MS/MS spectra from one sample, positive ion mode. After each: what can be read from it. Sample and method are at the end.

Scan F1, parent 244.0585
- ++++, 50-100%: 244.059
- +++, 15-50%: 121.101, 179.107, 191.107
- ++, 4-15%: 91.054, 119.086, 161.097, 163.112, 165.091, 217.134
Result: Ion formula C11H11NNaO4+; adduct and structure open. This ion alone may not settle the call. Retention time: 2.6 min.

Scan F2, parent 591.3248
- ++++, 50-100%: 86.097 [C5H12N+], 116.071 [C5H10NO2+], 229.155 [C11H21N2O3+], 251.139 [C13H19N2O3+], 281.150 [C14H21N2O4+]
- +++, 15-50%: 70.066 [C4H8N+], 204.087 [C8H14NO5+], 299.161 [C14H23N2O5+], 309.145 [C15H21N2O5+], 317.171 [C14H25N2O6+]
Result: Likely formula C26H46N4O11 ([M+H]+, ion C26H47N4O11+). Retention time: 2.6 min.

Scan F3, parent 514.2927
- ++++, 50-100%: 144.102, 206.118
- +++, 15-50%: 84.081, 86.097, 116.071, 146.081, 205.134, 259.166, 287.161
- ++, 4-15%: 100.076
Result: Small ions: 146.081 C6H12NO3+, 144.102 C7H14NO2+, 116.071 C5H10NO2+, 100.076 C5H10NO+, 86.097 C5H12N+, 84.081 C5H10N+. Commonly read as 86.097 (leucine or isoleucine immonium), 84.081 (lysine or pipecolate immonium), though other structures fit. Retention time: 2.6 min.

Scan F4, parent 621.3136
- ++++, 50-100%: 116.071 [C5H10NO2+], 120.081 [C8H10N+], 263.139 [C14H19N2O3+], 295.166 [C15H23N2O4+]
- +++, 15-50%: 70.066 [C4H8N+], 86.097 [C5H12N+], 251.139 [C13H19N2O3+], 265.155 [C14H21N2O3+], 279.135 [C14H19N2O4+], 323.161 [C16H23N2O5+]
Result: Likely formula C30H44N4O10 ([M+H]+, ion C30H45N4O10+). Retention time: 2.6 min.

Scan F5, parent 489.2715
- ++++, 50-100%: 116.071 [C5H10NO2+], 120.081 [C8H10N+], 199.144 [C10H19N2O2+], 227.139 [C11H19N2O3+]
- +++, 15-50%: 70.066 [C4H8N+], 88.076 [C4H10NO+], 98.097 [C6H12N+], 145.061 [C5H9N2O3+], 263.139 [C14H19N2O3+]
- ++, 4-15%: 257.090 [C11H15NO6+•]
Result: Tentative composition C25H37N4O6+. Retention time: 2.6 min.

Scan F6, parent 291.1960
- ++++, 50-100%: 69.070 [C5H9+], 81.070 [C6H9+], 122.027, 291.196 [precursor]
- +++, 15-50%: 93.070 [C7H9+], 107.086 [C8H11+], 121.101 [C9H13+], 133.101 [C10H13+], 135.081 [C9H11O+], 203.074
Result: Ion formula C18H27O3+; adduct and structure open. Retention time: 2.6 min.

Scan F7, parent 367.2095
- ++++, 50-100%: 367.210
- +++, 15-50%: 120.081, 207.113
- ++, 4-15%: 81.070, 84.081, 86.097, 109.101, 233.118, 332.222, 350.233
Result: Small ions: 120.081 C8H10N+, 109.101 C8H13+, 86.097 C5H12N+, 84.081 C5H10N+, 81.070 C6H9+. Commonly read as 120.081 (phenylalanine immonium), 86.097 (leucine or isoleucine immonium), 84.081 (lysine or pipecolate immonium), though other structures fit. Retention time: 2.6 min.

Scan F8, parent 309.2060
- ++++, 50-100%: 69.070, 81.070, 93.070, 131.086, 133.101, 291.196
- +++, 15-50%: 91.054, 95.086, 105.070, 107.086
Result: Mass differences fit H2O to 291.196. Small ions: 133.101 C10H13+, 131.086 C10H11+, 107.086 C8H11+, 105.070 C8H9+, 95.086 C7H11+, 93.070 C7H9+, 91.054 C7H7+, 81.070 C6H9+, 69.070 C5H9+. Commonly read as 91.054 (benzyl or tropylium), though other structures fit. Retention time: 2.6 min.

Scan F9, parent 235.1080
- ++++, 50-100%: 217.098 [C12H13N2O2+ loss of H2O], 235.108 [precursor]
- +++, 15-50%: 191.082 [C10H11N2O2+ loss of C2H4O]
- ++, 4-15%: 147.092 [C9H11N2+ loss of C3H4O3], 189.102 [C11H13N2O+ loss of CH2O2], 218.101
- +, 0-4%: 124.076 [C7H10NO+], 161.108, 173.071, 192.085
Result: [M+H]+ of C12H14N2O3; best candidate, uncertain: 4-(2-hydroxyethyl)-6,7-dimethyl-1H-quinoxaline-2,3-dione, Cc1cc2[nH]c(=O)c(=O)n(CCO)c2cc1C. Retention time: 2.6 min.
Structure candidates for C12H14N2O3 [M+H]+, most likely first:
4-(2-hydroxyethyl)-6,7-dimethyl-1H-quinoxaline-2,3-dione, Cc1cc2[nH]c(=O)c(=O)n(CCO)c2cc1C 56%
not listed 44%

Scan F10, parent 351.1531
- ++++, 50-100%: 238.069 [C9H13NNaO5+], 351.154 [precursor]
- +++, 15-50%: 120.081 [C8H10N+]
- ++, 4-15%: 81.070 [C6H9+], 95.086 [C7H11+], 109.101 [C8H13+], 162.055 [C9H8NO2+], 191.118 [C11H15N2O+], 192.138 [C12H18NO+], 239.072
Result: Likely formula C15H24N2O6 ([M+Na]+, ion C15H24N2NaO6+). This ion alone may not settle the call. Retention time: 2.6 min.

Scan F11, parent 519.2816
- ++++, 50-100%: 116.071 [C5H10NO2+], 120.081 [C8H10N+], 206.118 [C12H16NO2+], 211.144 [C11H19N2O2+], 263.139 [C14H19N2O3+]
- +++, 15-50%: 70.066 [C4H8N+], 86.097 [C5H12N+], 107.049 [C7H7O+], 229.155 [C11H21N2O3+], 239.139 [C12H19N2O3+]
Result: Likely formula C26H38N4O7 ([M+H]+, ion C26H39N4O7+). Retention time: 2.7 min.

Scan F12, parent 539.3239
- ++++, 50-100%: 70.066 [C4H8N+], 206.118 [C12H16NO2+]
- +++, 15-50%: 72.081 [C4H10N+], 86.097 [C5H12N+], 100.076 [C5H10NO+], 116.071 [C5H10NO2+], 162.055 [C9H8NO2+], 213.124 [C10H17N2O3+], 539.324 [precursor]
- ++, 4-15%: 112.112 [C7H14N+]
Result: Likely formula C30H42N4O5 ([M+H]+, ion C30H43N4O5+). A better scan would help confirm this. Retention time: 2.7 min.

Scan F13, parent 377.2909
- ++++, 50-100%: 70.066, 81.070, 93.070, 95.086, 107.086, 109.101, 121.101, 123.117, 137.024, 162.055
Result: Small ions: 123.117 C9H15+, 121.101 C9H13+, 109.101 C8H13+, 107.086 C8H11+, 95.086 C7H11+, 93.070 C7H9+, 81.070 C6H9+, 70.066 C4H8N+. Commonly read as 70.066 (proline immonium), though other structures fit. Retention time: 2.7 min.

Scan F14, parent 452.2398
- ++++, 50-100%: 146.081 [C6H12NO3+]
- +++, 15-50%: 86.097 [C5H12N+], 100.076 [C5H10NO+], 259.166 [C12H23N2O4+]
- ++, 4-15%: 70.066 [C4H8N+], 116.071 [C5H10NO2+], 147.085, 180.102 [C10H14NO2+], 260.169, 287.161 [C13H23N2O5+]
Result: Likely formula C22H33N3O7 ([M+H]+, ion C22H34N3O7+). Retention time: 2.7 min.

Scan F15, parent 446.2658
- ++++, 50-100%: 72.081 [C4H10N+], 220.134 [C13H18NO2+], 236.129 [C13H18NO3+], 237.160 [C13H21N2O2+], 253.155 [C13H21N2O3+], 401.208 [C22H29N2O5+ loss of C2H7N]
- +++, 15-50%: 70.066 [C4H8N+], 85.029 [C4H5O2+], 86.097 [C5H12N+], 107.049 [C7H7O+]
Result: Tentative composition C24H36N3O5+. Retention time: 2.7 min.

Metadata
Organism: Mus musculus
Acquired on: Q Exactive
This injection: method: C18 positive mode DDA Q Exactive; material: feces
Data set: Maternal Infant Mouse Antibiotics
